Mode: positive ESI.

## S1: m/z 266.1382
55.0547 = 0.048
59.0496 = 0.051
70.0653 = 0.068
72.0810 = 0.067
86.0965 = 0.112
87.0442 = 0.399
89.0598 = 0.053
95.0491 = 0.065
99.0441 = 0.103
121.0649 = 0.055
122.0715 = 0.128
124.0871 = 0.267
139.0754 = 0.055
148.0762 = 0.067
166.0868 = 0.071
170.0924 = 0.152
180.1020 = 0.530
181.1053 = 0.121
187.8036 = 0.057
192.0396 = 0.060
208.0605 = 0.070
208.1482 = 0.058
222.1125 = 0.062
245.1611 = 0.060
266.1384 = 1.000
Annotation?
Best ion formula, uncertain: C14H20NO4+. A better scan would help confirm this. (p = 0.71). Observed at 1.9 min.
Assigned peaks: 266.1384: precursor; 222.1125: C12H16NO3+ loss of C2H4O; 208.0605: C10H10NO4+ loss of C4H10; 180.1020: C10H14NO2+ loss of C4H6O2; 166.0868: C9H12NO2+; 148.0762: C9H10NO+; 139.0754: C8H11O2+; 121.0649: C8H9O+; 99.0441: C5H7O2+; 95.0491: C6H7O+; 87.0442: C4H7O2+; 86.0965: C5H12N+; 72.0810: C4H10N+; 70.0653: C4H8N+; 59.0496: C3H7O+; 55.0547: C4H7+

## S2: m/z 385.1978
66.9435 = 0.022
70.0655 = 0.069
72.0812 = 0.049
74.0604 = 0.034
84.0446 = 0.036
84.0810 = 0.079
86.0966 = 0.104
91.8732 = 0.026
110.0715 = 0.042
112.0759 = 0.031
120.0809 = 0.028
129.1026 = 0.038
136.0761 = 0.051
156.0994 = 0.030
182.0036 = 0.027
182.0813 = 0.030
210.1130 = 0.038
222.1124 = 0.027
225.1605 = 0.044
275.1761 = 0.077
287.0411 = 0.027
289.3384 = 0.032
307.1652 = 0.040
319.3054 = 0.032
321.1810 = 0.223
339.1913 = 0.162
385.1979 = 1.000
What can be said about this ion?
Neutral losses: CH2O2 + H2O to 321.1810. Tentative formulas, best first: C18H29N2O7+ 0.68. The first would be C18H28N2O7 as [M+H]+. Assuming C18H29N2O7+: fragment formulas: 339.1913 C17H27N2O5+, 321.1810 C17H25N2O4+, 307.1652 C16H23N2O4+, 275.1761 C16H23N2O2+, 225.1605 C12H21N2O2+, 222.1124 C12H16NO3+, 210.1130 C11H16NO3+, 182.0813 C9H12NO3+, 136.0761 C8H10NO+, 129.1026 C6H13N2O+, 120.0809 C8H10N+, 112.0759 C6H10NO+, 86.0966 C5H12N+, 84.0810 C5H10N+, 84.0446 C4H6NO+, 74.0604 C3H8NO+, 72.0812 C4H10N+, 70.0655 C4H8N+. Observed at 2.1 min.

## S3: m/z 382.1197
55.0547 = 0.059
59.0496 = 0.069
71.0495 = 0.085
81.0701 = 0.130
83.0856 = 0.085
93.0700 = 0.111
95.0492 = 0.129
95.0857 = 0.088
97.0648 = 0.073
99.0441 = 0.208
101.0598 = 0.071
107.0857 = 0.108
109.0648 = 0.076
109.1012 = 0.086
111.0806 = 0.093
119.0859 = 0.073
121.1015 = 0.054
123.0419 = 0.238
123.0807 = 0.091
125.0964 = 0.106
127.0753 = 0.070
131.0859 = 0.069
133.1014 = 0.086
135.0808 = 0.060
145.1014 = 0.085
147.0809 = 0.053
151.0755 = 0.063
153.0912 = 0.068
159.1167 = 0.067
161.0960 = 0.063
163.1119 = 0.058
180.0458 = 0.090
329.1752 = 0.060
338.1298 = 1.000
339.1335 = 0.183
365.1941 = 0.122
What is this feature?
Neutral losses: CO2 to 338.1298. By mass alone: 163.1119 C11H15O+, 159.1167 C12H15+, 145.1014 C11H13+, 135.0808 C9H11O+, 133.1014 C10H13+, 131.0859 C10H11+, 127.0753 C7H11O2+, 125.0964 C8H13O+, 123.0807 C8H11O+, 121.1015 C9H13+, 119.0859 C9H11+, 111.0806 C7H11O+, 109.1012 C8H13+, 109.0648 C7H9O+, 107.0857 C8H11+, 101.0598 C5H9O2+, 99.0441 C5H7O2+, 97.0648 C6H9O+, 95.0857 C7H11+, 95.0492 C6H7O+, 93.0700 C7H9+, 83.0856 C6H11+, 81.0701 C6H9+, 71.0495 C4H7O+, 59.0496 C3H7O+, 55.0547 C4H7+. Tentative formulas, best first: C18H21N3NaO3S+ 0.09. Observed at 3.6 min.

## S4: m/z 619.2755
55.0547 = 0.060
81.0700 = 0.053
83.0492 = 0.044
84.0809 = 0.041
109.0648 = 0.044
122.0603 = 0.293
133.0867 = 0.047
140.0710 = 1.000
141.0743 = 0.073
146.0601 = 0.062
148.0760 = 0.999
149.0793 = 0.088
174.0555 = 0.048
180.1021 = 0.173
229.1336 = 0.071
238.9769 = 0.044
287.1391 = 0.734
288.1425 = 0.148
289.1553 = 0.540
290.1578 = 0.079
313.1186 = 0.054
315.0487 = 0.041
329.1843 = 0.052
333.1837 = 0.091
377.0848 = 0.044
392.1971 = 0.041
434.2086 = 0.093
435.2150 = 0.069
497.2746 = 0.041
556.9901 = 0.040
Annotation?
C33H39N4O8+; most likely C33H38N4O8 as [M+H]+. No structure assigned. Class: Tetrapyrroles and derivatives. (p = 0.89). Observed at 3.6 min.
Candidates for C33H38N4O8 [M+H]+, with the chance of each: C=CC1=C(C)C(Cc2[nH]c(C3c4[nH]c(CC5NC(=O)C(C)=C5CCO)c(C)c4C(=O)C3C(=O)O)c(CCC(=O)O)c2C)NC1=O (in silico) 0.19; not listed 0.81
Assigned peaks: 434.2086: C25H28N3O4+; 392.1971: C23H26N3O3+; 313.1186: C17H17N2O4+; 289.1553: C16H21N2O3+; 287.1391: C16H19N2O3+; 229.1336: C14H17N2O+; 180.1021: C10H14NO2+; 174.0555: C10H8NO2+; 148.0760: C9H10NO+; 146.0601: C9H8NO+; 140.0710: C7H10NO2+; 122.0603: C7H8NO+; 109.0648: C7H9O+; 84.0809: C5H10N+; 83.0492: C5H7O+; 81.0700: C6H9+; 55.0547: C4H7+

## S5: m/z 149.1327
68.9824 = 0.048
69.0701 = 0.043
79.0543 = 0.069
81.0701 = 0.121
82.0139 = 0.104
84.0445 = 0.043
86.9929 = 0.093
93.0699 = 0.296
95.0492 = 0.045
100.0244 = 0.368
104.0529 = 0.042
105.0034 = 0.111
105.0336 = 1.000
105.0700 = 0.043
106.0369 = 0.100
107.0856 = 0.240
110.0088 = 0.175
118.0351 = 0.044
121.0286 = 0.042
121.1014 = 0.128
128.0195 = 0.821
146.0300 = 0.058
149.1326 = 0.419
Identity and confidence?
Composition C11H17+; not identified further. Some main peaks are unassigned, so the spectrum may be mixed. Observed at 4.0 min.

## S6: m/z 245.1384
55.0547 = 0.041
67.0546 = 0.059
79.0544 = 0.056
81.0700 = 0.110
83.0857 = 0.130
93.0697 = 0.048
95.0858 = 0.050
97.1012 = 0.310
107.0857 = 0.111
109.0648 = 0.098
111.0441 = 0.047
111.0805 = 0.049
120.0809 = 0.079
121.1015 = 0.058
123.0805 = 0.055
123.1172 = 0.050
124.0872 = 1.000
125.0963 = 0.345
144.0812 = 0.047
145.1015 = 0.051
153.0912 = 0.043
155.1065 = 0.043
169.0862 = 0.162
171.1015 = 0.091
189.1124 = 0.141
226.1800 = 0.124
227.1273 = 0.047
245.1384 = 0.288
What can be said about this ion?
Composition C12H21O5+; not identified further. This ion alone may not settle the call. (p = 0.91). Observed at 4.0 min.
Assigned peaks: 245.1384: precursor; 227.1273: C12H19O4+ loss of H2O; 189.1124: C9H17O4+ loss of C3H4O; 171.1015: C9H15O3+ loss of C3H6O2; 169.0862: C9H13O3+ loss of C3H8O2; 155.1065: C9H15O2+ loss of C3H6O3; 153.0912: C9H13O2+ loss of C3H8O3; 145.1015: C11H13+; 125.0963: C8H13O+; 123.1172: C9H15+; 123.0805: C8H11O+; 121.1015: C9H13+; 111.0805: C7H11O+; 111.0441: C6H7O2+; 109.0648: C7H9O+; 107.0857: C8H11+; 97.1012: C7H13+; 95.0858: C7H11+; 93.0697: C7H9+; 83.0857: C6H11+; 81.0700: C6H9+; 79.0544: C6H7+; 67.0546: C5H7+; 55.0547: C4H7+

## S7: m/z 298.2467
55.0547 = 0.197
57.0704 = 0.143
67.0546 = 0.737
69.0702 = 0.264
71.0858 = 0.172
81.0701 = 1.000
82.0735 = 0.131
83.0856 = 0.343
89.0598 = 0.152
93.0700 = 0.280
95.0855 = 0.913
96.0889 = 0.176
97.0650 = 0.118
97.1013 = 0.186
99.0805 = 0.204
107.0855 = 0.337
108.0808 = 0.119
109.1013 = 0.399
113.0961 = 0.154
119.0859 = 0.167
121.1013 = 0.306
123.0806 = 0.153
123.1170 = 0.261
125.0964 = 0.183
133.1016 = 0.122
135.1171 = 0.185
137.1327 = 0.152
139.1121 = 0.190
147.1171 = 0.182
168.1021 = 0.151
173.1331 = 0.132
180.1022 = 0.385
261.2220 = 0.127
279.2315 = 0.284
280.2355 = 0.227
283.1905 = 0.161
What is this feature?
Neutral losses: H2O to 280.2355. By mass alone: 97.1013 C7H13+, 97.0650 C6H9O+, 95.0855 C7H11+, 93.0700 C7H9+, 89.0598 C4H9O2+, 83.0856 C6H11+, 81.0701 C6H9+, 71.0858 C5H11+, 69.0702 C5H9+, 67.0546 C5H7+, 57.0704 C4H9+, 55.0547 C4H7+. Often a marker: 89.0598 (polyethylene glycol unit); isomers are possible. Observed at 4.5 min.
